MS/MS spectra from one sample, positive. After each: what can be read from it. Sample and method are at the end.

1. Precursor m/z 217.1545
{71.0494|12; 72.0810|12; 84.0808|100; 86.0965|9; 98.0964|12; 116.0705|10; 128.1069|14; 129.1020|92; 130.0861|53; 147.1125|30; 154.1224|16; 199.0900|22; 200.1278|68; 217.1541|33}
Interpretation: Tentatively Lys-C4:0, CCCC(=O)NC(CCCCN)C(=O)O (C10H20N2O3, [M+H]+). It comes off at 0.4 min.
Candidates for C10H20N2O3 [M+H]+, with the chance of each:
- Lys-C4:0, CCCC(=O)NC(CCCCN)C(=O)O: 0.55
- C4:0 N-Acyl Lysine, CCCC(=O)NCCCCC(N)C(=O)O: 0.04
- none of these: 0.41
Peaks:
- 217.1541 = C10H21N2O3+ precursor
- 200.1278 = C10H18NO3+ loss of NH3
- 154.1224 = C9H16NO+ loss of CH5NO2
- 147.1125 = C6H15N2O2+ loss of C4H6O
- 130.0861 = C6H12NO2+ loss of C4H9NO
- 129.1020 = C6H13N2O+ loss of C4H8O2
- 128.1069 = C7H14NO+ loss of C3H7NO2
- 116.0705 = C5H10NO2+ loss of C5H11NO
- 98.0964 = C6H12N+ loss of C4H9NO3
- 86.0965 = C5H12N+ loss of C5H9NO3
- 84.0808 = C5H10N+ loss of C5H11NO3
- 72.0810 = C4H10N+ loss of C6H11NO3
- 71.0494 = C4H7O+ loss of C6H14N2O2

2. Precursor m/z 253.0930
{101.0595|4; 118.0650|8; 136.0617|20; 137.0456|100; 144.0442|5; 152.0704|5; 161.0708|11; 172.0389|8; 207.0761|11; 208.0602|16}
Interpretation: C10H13N4O4+; most likely C10H12N4O4 as [M+H]+. No structure assigned. This scan alone may not settle the call. It comes off at 0.4 min.
Candidates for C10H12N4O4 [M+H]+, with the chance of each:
- Deoxyinosine, O=c1[nH]cnc2c1ncn2C1CC(O)C(CO)O1: 0.15
- none of these: 0.85
Peaks:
- 161.0708 = C9H9N2O+ loss of CH4N2O3
- 152.0704 = C8H10NO2+ loss of C2H3N3O2
- 144.0442 = C9H6NO+ loss of CH7N3O3
- 137.0456 = C5H5N4O+ loss of C5H8O3
- 118.0650 = C8H8N+ loss of C2H5N3O4
- 101.0595 = C5H9O2+ loss of C5H4N4O2

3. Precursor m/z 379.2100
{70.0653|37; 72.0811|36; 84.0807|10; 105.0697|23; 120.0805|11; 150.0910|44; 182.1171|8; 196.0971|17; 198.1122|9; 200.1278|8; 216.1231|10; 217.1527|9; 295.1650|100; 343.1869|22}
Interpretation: Small ions: 150.0910 C9H12NO+, 120.0805 C8H10N+, 105.0697 C8H9+, 84.0807 C5H10N+, 72.0811 C4H10N+, 70.0653 C4H8N+. Often a marker: 70.0653 (proline immonium); isomers are possible. It comes off at 0.5 min.

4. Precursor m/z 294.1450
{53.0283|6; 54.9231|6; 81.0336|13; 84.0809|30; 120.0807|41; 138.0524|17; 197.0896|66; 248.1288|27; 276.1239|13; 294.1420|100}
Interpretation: Small ions: 120.0807 C8H10N+, 84.0809 C5H10N+, 81.0336 C5H5O+. Often a marker: 120.0807 (phenylalanine immonium), 84.0809 (lysine or pipecolate immonium); isomers are possible. It comes off at 0.6 min.

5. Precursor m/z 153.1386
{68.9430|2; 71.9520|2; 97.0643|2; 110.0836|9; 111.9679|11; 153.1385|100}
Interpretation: Best ion formula, uncertain: C9H17N2+. It comes off at 1.8 min.

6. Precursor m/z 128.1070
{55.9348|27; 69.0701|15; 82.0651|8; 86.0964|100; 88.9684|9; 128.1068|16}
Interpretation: C7H14NO+; most likely C7H13NO as [M+H]+. No structure assigned. It comes off at 2.3 min.
Candidates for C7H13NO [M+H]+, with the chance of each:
- 1-acetylpiperidine, CC(=O)N1CCCCC1: 0.42
- N-[(E)-pent-1-enyl]acetamide, CCCC=CNC(C)=O: 0.17
- N-[(E)-pent-2-en-2-yl]acetamide, CCC=C(C)NC(C)=O: 0.06
- N-[(E)-pent-2-en-3-yl]acetamide, CC=C(CC)NC(C)=O: 0.04
- none of these: 0.31
Peaks:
- 128.1068 = C7H14NO+ precursor
- 86.0964 = C5H12N+ loss of C2H2O
- 82.0651 = C5H8N+ loss of C2H6O
- 69.0701 = C5H9+ loss of C2H5NO

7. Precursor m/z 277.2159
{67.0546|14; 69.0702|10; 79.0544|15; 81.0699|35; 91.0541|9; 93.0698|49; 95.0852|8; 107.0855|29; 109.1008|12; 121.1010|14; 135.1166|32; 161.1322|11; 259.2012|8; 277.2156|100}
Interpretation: Probably FA 18:3;O, C18H30O3, as [M+H-H2O]+. It comes off at 4.4 min.
Peaks:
- 277.2156 = C18H29O2+ precursor
- 161.1322 = C12H17+ loss of C6H12O2
- 135.1166 = C10H15+ loss of C8H14O2
- 121.1010 = C9H13+ loss of C9H16O2
- 109.1008 = C8H13+ loss of C10H16O2
- 107.0855 = C8H11+ loss of C10H18O2
- 95.0852 = C7H11+ loss of C11H18O2
- 93.0698 = C7H9+ loss of C11H20O2
- 91.0541 = C7H7+ loss of C11H22O2
- 81.0699 = C6H9+ loss of C12H20O2
- 79.0544 = C6H7+ loss of C12H22O2
- 69.0702 = C5H9+
- 67.0546 = C5H7+

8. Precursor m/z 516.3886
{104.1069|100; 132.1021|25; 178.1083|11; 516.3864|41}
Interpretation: Tentatively LDGCC 18:1, CCCCCCCCC=CCCCCCCCC(=O)OCC(O)COC(OCC[N+](C)(C)C)C(=O)[O-] or a related isomer (C28H53NO7, [M+H]+). It comes off at 6.6 min.
Candidates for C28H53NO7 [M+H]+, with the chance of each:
- LDGCC 18:1, CCCCCCCCC=CCCCCCCCC(=O)OCC(O)COC(OCC[N+](C)(C)C)C(=O)[O-]: 0.62
- none of these: 0.38
Peaks:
- 516.3864 = C28H54NO7+ precursor
- 132.1021 = C6H14NO2+
- 104.1069 = C5H14NO+

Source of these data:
Species: Mus musculus
Mass spectrometer: Q Exactive
This injection: method: C18 reverse phase, positive mode, Q Exactive; time: surgery; latitude and longitude as deposited: 42.06 N, 87.67 W; material: stool; treatment: BBS (control); strain: C57BL/6N; extract: methanol-water (1:1); sleep: sleep deprivation
Title: ONR Primary - Stool
